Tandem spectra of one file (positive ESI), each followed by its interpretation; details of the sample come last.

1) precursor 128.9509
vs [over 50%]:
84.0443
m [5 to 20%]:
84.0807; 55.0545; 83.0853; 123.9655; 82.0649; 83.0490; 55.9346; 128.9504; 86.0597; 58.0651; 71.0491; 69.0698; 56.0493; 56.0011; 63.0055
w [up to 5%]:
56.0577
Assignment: Formula: undetermined. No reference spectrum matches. Eluted at 120 s.

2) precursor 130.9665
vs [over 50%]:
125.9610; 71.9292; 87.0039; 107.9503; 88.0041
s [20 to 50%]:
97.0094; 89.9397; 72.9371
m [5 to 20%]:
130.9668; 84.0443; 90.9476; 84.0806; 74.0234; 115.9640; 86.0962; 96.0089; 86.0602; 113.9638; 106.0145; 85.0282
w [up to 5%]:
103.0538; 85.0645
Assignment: Reads as iron adduct ion (FeC2H5NO2+). (p = 0.97). Eluted at 123 s.

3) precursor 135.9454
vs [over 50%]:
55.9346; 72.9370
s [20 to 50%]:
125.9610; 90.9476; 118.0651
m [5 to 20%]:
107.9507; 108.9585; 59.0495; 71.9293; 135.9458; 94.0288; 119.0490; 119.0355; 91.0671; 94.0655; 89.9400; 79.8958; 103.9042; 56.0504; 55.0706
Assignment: Likely inorganic or metal-containing ion. (p = 0.80). Eluted at 120 s.

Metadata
Sample origin: Mus musculus
Acquired on: Q Exactive
Study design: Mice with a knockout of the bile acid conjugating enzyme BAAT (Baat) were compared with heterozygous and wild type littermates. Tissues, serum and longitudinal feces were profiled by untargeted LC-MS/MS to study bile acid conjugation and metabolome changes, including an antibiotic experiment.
Sample metadata: extract: 70% methanol; material: ileum
Data set: BAAT knockout mouse metabolome
Keywords: Mouse, bile acid, BAAT
Repository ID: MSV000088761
